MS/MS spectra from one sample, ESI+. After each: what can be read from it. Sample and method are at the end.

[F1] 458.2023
458.202 999 <C21H32NO10+ (precursor)>
222.112 868 <C12H16NO3+>
296.149 359 <C15H22NO5+>
336.140 108
132.102 94 <C6H14NO2+>
167.071 73 <C9H11O3+>
336.177 63
161.060 54 <C10H9O2+>
82.922 50
336.201 45
336.103 43
300.966 41
272.221 39
426.454 38
151.134 37
251.997 36
130.084 35
55.970 28
Tentative composition C21H32NO10+. Confidence 0.61. Observed at 138 s.

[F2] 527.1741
527.173 999 <C22H32NaO13+ (precursor)>
365.120 268 <C16H22NaO8+>
147.044 184 <C9H7O2+>
395.063 22
358.081 18
364.112 15
413.074 13
148.047 12
185.042 9
448.728 8
Tentative composition C22H32NaO13+. Confidence 0.75. Observed at 251 s.
Structure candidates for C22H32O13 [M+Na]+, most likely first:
0.14 C=CCc1cc(OC)c(OC2OC(CO)C(O)C(O)C2O)c(OC2OC(CO)C(O)C(O)C2O)c1
0.04 CC=Cc1cc(OC)c(OC2OC(CO)C(O)C(O)C2O)cc1OC1OC(CO)C(O)C(O)C1O
0.82 not listed

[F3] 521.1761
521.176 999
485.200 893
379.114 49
Tentative composition C24H29N2O11+. This scan alone may not settle the call. Observed at 265 s.

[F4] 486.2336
183.065 999 <C9H11O4+>
155.071 167 <C8H11O3+>
336.079 157
243.087 84 <C11H15O6+>
425.500 63
132.097 49
151.820 48
122.094 47
224.857 46
71.080 42
160.079 42
Tentative composition C23H36NO10+. This scan alone may not settle the call. Confidence 0.81. Observed at 215 s.

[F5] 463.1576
463.157 999 <C21H28NaO10+ (precursor)>
205.047 159 <C9H10NaO4+>
266.076 130 <C11H15NaO6+•>
336.076 41
336.117 24
425.480 19
82.929 18
267.084 18 <C11H16NaO6+>
408.366 16
193.989 14
179.947 13
128.154 13
117.879 12
[M+Na]+ of C21H28O10; best candidate, uncertain: COc1cc(C(O)C(CO)Oc2c(OC)cc(C(O)C(O)CO)cc2OC)ccc1O. This scan alone may not settle the call. Confidence 0.58. Observed at 214 s.
Structure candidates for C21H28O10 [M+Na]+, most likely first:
0.58 COc1cc(C(O)C(CO)Oc2c(OC)cc(C(O)C(O)CO)cc2OC)ccc1O
0.42 not listed

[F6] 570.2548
361.164 999 <C20H25O6+>
181.086 316 <C10H13O3+>
189.091 260 <C12H13O2+>
343.154 258 <C20H23O5+>
317.138 231 <C18H21O5+>
167.070 143 <C9H11O3+>
285.112 89 <C17H17O4+>
207.102 58 <C12H15O3+>
331.154 48 <C19H23O5+>
85.029 42 <C4H5O2+>
315.122 40 <C18H19O5+>
145.049 40 <C6H9O4+>
329.138 35
305.138 33
311.129 32
[M+NH4]+ of C27H36O12; a weak lead is COc1cc(C2Oc3c(OC)cc(CCCO)cc3C2COC2OC(CO)C(O)C(O)C2O)cc(OC)c1O or something close to it. Class: 2-arylbenzofuran flavonoids. Confidence 0.52. Observed at 266 s.

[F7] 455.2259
455.225 999 <C21H36NaO9+ (precursor)>
139.075 388 <C8H11O2+>
140.079 231
157.086 177 <C8H13O3+>
158.089 105
222.157 63
123.081 63 <C8H11O+>
111.081 61 <C7H11O+>
277.177 58 <C15H26NaO3+>
240.167 51
124.084 39
112.084 31
221.154 26 <C14H21O2+>
239.164 21 <C14H23O3+>
95.086 18 <C7H11+>
100.112 16
275.161 15
369.121 15
93.070 14
203.052 14
115.039 14
156.110 14
99.081 13
155.107 12
Likely formula C21H36O9 ([M+Na]+, ion C21H36NaO9+). This scan alone may not settle the call. Confidence 0.82. Observed at 270 s.

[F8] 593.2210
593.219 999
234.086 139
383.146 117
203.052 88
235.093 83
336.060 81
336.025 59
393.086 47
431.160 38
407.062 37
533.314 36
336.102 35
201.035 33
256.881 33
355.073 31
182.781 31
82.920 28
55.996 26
Composition C27H38NaO13+; not identified further. This scan alone may not settle the call. Observed at 270 s.

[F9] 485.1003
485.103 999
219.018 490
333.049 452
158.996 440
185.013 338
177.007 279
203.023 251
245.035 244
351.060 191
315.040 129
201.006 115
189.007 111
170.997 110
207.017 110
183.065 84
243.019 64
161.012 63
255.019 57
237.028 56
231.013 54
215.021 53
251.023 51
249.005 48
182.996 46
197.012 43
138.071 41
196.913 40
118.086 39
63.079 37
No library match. Ranked ion formulas (unconfirmed): C15H25N4O10S2+, score 0.17. Observed at 246 s.

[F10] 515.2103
515.209 999 <C22H36NaO12+ (precursor)>
365.106 600 <C12H22NaO11+>
336.085 152
353.155 71
82.921 69
425.433 69
183.066 55 <C9H11O4+>
203.053 48 <C6H12NaO6+>
90.954 47
259.819 43
336.150 42
81.927 37
76.892 37
94.958 36
Tentative composition C22H36NaO12+. Confidence 0.86. Observed at 225 s.

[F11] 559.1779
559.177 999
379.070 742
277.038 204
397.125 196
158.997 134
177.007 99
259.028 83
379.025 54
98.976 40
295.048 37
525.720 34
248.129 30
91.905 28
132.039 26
Composition C26H32NaO12+; not identified further. This scan alone may not settle the call. Observed at 252 s.

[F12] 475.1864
209.154 999
313.132 627 <C18H19NO4+•>
169.122 570 <C10H17O2+>
227.164 296
295.121 265 <C18H17NO3+•>
127.039 202 <C6H7O3+>
167.143 171 <C11H19O+>
213.043 157 <C12H7NO3+•>
151.112 123 <C10H15O+>
355.143 110 <C23H19N2O2+>
85.029 107 <C4H5O2+>
109.029 101 <C6H5O2+>
336.050 96 <C18H10NO6+>
251.163 88
475.188 85 <C27H27N2O6+ (precursor)>
255.055 80
153.091 78 <C9H13O2+>
231.052 72
109.101 66 <C8H13+>
429.178 62
123.116 55 <C9H15+>
105.018 46 <C3H5O4+>
83.050 46 <C5H7O+>
191.143 44 <C13H19O+>
336.087 44 <C19H14NO5+>
145.050 43 <C6H9O4+>
125.097 43 <C8H13O+>
133.101 43 <C10H13+>
159.028 38
322.999 38
164.116 37
462.100 35
82.923 35
69.034 34
87.008 31
Tentative composition C27H27N2O6+. Confidence 0.60. Observed at 269 s.

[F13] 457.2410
457.243 999 <C21H38NaO9+ (precursor)>
277.141 353 <C14H22NaO4+>
203.053 126 <C6H12NaO6+>
279.156 94 <C14H24NaO4+>
277.176 54
295.150 41
279.190 28
133.102 17 <C10H13+>
147.044 17 <C9H7O2+>
91.944 15
352.129 15
108.015 15
214.259 14
295.029 13
54.050 11
Likely formula C21H38O9 ([M+Na]+, ion C21H38NaO9+). This scan alone may not settle the call. Confidence 0.93. Observed at 253 s.

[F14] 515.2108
515.210 999 <C22H36NaO12+ (precursor)>
471.221 429 <C21H36NaO10+ (CO2 lost)>
497.200 365 <C22H34NaO11+ (H2O lost)>
413.180 142
453.210 129 <C21H34NaO9+ (CH2O3 lost)>
457.168 98 <C19H30NaO11+ (C3H6O lost)>
336.053 86
429.211 84 <C19H34NaO9+ (C3H2O3 lost)>
267.157 46 <C13H24NaO4+>
249.146 45 <C13H22NaO3+>
336.089 39
132.031 30
82.915 27
75.050 27
Likely formula C22H36O12 ([M+Na]+, ion C22H36NaO12+). Confidence 0.89. Observed at 270 s.

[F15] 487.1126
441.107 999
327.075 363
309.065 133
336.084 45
Reads as metal adduct ion. Confidence 0.55. Observed at 226 s.

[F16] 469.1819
307.129 999 <C15H19N2O5+>
325.139 824 <C15H21N2O6+>
191.081 613 <C10H11N2O2+>
433.160 275 <C21H25N2O8+ (2 H2O lost)>
415.150 238 <C21H23N2O7+ (3 H2O lost)>
451.171 228 <C21H27N2O9+ (H2O lost)>
331.128 193 <C17H19N2O5+>
289.118 183 <C15H17N2O4+>
349.139 147 <C17H21N2O6+>
397.139 131 <C21H21N2O6+ (H8O4 lost)>
81.034 125 <C5H5O+>
109.029 78 <C6H5O2+>
83.050 64 <C5H7O+>
389.170 63 <C20H25N2O6+ (CH4O4 lost)>
371.160 57 <C20H23N2O5+ (CH6O5 lost)>
127.039 49 <C6H7O3+>
175.086 41 <C10H11N2O+>
271.108 40
99.044 39
117.055 35
Tentative composition C21H29N2O10+. Confidence 0.85. Observed at 267 s.

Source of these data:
Organism: Helianthus tuberosus
MS platform: Orbitrap Fusion
Setting: botanical garden, adult live plants
Material: stem
Dataset: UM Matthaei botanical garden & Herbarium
Tags: Plant peptides
